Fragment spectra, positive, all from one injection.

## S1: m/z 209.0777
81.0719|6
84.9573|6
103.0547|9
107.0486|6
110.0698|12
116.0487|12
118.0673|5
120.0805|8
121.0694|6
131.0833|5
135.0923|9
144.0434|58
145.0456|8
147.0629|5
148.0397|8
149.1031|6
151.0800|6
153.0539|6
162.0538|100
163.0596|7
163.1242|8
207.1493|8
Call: Small ions: 116.0487 C8H6N+. tR 56 s.

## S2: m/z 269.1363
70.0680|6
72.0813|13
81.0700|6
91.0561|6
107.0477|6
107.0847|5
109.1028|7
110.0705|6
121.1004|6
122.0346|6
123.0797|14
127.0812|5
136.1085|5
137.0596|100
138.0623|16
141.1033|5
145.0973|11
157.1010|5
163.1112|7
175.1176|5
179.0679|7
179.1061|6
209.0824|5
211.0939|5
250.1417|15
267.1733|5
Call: Losses from the precursor: C6H10O4 to 123.0797. Small ions: 121.1004 C9H13+, 107.0847 C8H11+, 81.0700 C6H9+, 72.0813 C4H10N+. tR 103 s.

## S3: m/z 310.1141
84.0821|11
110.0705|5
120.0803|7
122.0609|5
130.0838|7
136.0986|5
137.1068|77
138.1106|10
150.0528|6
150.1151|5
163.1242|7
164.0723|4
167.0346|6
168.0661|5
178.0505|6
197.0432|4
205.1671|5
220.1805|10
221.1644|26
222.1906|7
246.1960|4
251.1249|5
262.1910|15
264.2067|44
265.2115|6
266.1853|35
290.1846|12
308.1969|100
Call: Small ions: 137.1068 C8H13N2+, 120.0803 C8H10N+. tR 105 s.

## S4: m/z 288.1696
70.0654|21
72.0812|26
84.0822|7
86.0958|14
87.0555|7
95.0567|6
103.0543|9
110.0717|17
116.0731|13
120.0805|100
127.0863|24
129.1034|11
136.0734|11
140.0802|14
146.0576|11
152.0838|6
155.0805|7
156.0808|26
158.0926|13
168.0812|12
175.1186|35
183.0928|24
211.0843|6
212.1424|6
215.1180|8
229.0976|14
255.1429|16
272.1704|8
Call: Small ions: 156.0808 C11H10N+, 120.0805 C8H10N+, 103.0543 C8H7+, 87.0555 C3H7N2O+, 86.0958 C5H12N+, 72.0812 C4H10N+, 70.0654 C4H8N+. Often a marker: 120.0805 (phenylalanine immonium), 70.0654 (proline immonium); isomers are possible. tR 160 s.

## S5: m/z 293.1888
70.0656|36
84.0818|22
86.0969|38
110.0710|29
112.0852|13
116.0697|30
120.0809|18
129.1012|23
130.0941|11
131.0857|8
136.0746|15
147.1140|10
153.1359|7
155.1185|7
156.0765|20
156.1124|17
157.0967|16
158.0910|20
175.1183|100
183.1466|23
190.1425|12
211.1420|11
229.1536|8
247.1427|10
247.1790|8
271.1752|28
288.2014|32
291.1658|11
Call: Small ions: 131.0857 C10H11+, 116.0697 C5H10NO2+, 86.0969 C5H12N+, 70.0656 C4H8N+. Often a marker: 86.0969 (leucine or isoleucine immonium), 70.0656 (proline immonium); isomers are possible. tR 163 s.

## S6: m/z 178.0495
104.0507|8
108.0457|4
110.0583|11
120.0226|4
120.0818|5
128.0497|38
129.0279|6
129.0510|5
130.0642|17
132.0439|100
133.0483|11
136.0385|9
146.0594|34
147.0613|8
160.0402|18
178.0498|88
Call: Losses from the precursor: CH2O2 to 132.0439. Fragments: 136.0385 C7H6NO2+, 132.0439 C8H6NO+. C9H8NO3+; most likely C9H7NO3 as [M+H]+. No structure assigned. tR 171 s.

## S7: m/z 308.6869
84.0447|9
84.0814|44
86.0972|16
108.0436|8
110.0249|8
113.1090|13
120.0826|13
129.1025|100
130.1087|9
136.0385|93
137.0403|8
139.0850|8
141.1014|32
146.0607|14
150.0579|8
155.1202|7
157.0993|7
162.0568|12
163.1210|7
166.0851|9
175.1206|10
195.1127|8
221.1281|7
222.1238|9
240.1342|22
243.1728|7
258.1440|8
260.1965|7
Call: Small ions: 86.0972 C5H12N+, 84.0814 C5H10N+, 84.0447 C4H6NO+. Often a marker: 86.0972 (leucine or isoleucine immonium), 84.0814 (lysine or pipecolate immonium); isomers are possible. tR 175 s.

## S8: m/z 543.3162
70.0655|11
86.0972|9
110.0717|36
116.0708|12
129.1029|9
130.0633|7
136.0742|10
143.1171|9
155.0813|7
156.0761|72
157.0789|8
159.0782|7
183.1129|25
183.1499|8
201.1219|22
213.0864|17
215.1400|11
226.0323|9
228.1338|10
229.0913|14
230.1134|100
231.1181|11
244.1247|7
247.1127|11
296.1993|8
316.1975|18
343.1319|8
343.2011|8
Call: C24H43N6O8+; most likely C24H42N6O8 as [M+H]+. No structure assigned. A better scan would help confirm this. tR 181 s.

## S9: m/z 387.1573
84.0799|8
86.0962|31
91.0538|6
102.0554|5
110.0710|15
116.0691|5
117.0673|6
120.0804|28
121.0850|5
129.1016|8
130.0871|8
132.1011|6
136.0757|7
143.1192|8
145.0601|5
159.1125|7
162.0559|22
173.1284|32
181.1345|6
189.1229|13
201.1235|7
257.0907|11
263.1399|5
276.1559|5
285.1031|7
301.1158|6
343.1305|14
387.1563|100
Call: Small ions: 136.0757 C8H10NO+, 120.0804 C8H10N+, 116.0691 C5H10NO2+, 102.0554 C4H8NO2+, 91.0538 C7H7+, 86.0962 C5H12N+, 84.0799 C5H10N+. Often a marker: 136.0757 (tyrosine immonium), 120.0804 (phenylalanine immonium), 91.0538 (benzyl or tropylium); isomers are possible. tR 181 s.

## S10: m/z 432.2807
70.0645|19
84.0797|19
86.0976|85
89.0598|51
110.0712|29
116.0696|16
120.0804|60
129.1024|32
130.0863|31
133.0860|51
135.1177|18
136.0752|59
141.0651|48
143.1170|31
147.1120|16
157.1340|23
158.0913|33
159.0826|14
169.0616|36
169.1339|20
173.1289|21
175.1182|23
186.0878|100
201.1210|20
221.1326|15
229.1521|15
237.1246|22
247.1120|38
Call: Small ions: 169.1339 C9H17N2O+, 133.0860 C6H13O3+, 130.0863 C6H12NO2+, 129.1024 C6H13N2O+, 120.0804 C8H10N+, 89.0598 C4H9O2+, 84.0797 C5H10N+, 70.0645 C4H8N+. Often a marker: 133.0860 (polyethylene glycol unit), 120.0804 (phenylalanine immonium), 89.0598 (polyethylene glycol unit); isomers are possible. tR 192 s.

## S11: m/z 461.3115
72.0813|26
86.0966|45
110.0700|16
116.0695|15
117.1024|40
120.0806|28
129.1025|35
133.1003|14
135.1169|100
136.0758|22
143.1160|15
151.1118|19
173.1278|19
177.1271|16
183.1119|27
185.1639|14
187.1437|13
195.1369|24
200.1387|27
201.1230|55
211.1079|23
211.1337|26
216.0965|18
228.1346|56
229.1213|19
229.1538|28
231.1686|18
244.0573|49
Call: Small ions: 151.1118 C10H15O+, 136.0758 C8H10NO+, 135.1169 C10H15+, 129.1025 C6H13N2O+, 120.0806 C8H10N+, 117.1024 C5H13N2O+, 86.0966 C5H12N+, 72.0813 C4H10N+. Often a marker: 136.0758 (tyrosine immonium), 120.0806 (phenylalanine immonium), 86.0966 (leucine or isoleucine immonium); isomers are possible. Candidate ion formulas, none certain: C25H41N4O4+ 0.09. tR 194 s.

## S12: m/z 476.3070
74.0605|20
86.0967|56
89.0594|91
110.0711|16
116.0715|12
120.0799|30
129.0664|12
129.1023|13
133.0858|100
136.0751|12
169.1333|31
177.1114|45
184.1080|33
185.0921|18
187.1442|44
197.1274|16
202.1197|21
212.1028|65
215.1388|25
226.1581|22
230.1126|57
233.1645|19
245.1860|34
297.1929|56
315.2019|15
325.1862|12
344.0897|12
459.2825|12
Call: Tentative composition C21H42N5O7+. tR 199 s.

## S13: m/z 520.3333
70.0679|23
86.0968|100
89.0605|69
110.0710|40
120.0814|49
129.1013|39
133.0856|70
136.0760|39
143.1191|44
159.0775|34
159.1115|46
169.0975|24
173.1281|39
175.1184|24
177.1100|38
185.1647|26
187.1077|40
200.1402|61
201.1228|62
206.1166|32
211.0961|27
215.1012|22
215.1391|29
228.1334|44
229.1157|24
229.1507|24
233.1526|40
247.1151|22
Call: Small ions: 136.0760 C8H10NO+, 120.0814 C8H10N+, 86.0968 C5H12N+. Often a marker: 136.0760 (tyrosine immonium), 120.0814 (phenylalanine immonium), 86.0968 (leucine or isoleucine immonium); isomers are possible. tR 205 s.

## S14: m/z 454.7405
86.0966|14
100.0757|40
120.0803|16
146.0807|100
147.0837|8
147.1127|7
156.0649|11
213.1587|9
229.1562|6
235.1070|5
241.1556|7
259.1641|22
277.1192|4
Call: Small ions: 146.0807 C6H12NO3+, 120.0803 C8H10N+, 100.0757 C5H10NO+, 86.0966 C5H12N+. Often a marker: 120.0803 (phenylalanine immonium); isomers are possible. tR 208 s.

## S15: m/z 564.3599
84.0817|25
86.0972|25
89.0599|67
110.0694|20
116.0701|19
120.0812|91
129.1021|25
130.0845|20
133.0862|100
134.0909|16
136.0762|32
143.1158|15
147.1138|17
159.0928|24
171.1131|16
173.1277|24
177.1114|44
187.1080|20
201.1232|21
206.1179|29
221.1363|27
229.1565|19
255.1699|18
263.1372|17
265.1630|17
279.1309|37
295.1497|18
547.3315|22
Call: Losses from the precursor: NH3 to 547.3315. Tentative composition C24H54NO13+. tR 210 s.

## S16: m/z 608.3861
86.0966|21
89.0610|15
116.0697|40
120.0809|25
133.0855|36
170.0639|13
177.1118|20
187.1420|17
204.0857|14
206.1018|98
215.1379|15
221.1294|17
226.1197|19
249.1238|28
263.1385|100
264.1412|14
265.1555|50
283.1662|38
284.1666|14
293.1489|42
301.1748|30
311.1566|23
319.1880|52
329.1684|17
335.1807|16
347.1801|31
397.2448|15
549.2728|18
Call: Small ions: 120.0809 C8H10N+, 116.0697 C5H10NO2+, 86.0966 C5H12N+. Often a marker: 120.0809 (phenylalanine immonium), 86.0966 (leucine or isoleucine immonium); isomers are possible. Candidate ion formulas, none certain: C30H59NO9P+ 0.08. tR 215 s.

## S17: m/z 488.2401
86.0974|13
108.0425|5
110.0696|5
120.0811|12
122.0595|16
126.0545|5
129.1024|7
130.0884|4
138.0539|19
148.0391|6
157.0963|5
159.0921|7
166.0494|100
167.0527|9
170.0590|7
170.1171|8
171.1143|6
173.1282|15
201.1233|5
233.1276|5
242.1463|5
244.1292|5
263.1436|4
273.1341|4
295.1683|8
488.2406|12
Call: Small ions: 129.1024 C6H13N2O+, 120.0811 C8H10N+. tR 220 s.

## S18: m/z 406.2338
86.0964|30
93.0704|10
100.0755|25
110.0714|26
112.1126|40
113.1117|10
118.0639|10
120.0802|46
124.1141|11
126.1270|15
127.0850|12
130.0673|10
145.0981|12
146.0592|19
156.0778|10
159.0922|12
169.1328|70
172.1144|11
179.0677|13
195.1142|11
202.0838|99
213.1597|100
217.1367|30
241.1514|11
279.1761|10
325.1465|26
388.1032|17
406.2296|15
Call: C21H32N3O5+; most likely C21H31N3O5 as [M+H]+. No structure assigned. A better scan would help confirm this. tR 222 s.

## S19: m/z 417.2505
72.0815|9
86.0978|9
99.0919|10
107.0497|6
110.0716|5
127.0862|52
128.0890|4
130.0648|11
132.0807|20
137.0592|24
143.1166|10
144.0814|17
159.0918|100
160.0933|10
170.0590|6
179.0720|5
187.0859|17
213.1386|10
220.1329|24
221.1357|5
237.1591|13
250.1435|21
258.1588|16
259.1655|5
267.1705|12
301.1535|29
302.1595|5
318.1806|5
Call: C22H33N4O4+; most likely C22H32N4O4 as [M+H]+. No structure assigned. A better scan would help confirm this. tR 228 s.

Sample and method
Organism or sample type: Mus musculus
Instrument: maXis
Preparation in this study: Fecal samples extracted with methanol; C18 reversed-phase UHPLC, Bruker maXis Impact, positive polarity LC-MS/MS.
Sample: extract: methanol; material: feces; method: C18 RP-UHPLC, positive mode, maXis Impact
Project: SEED Mouse Fecal
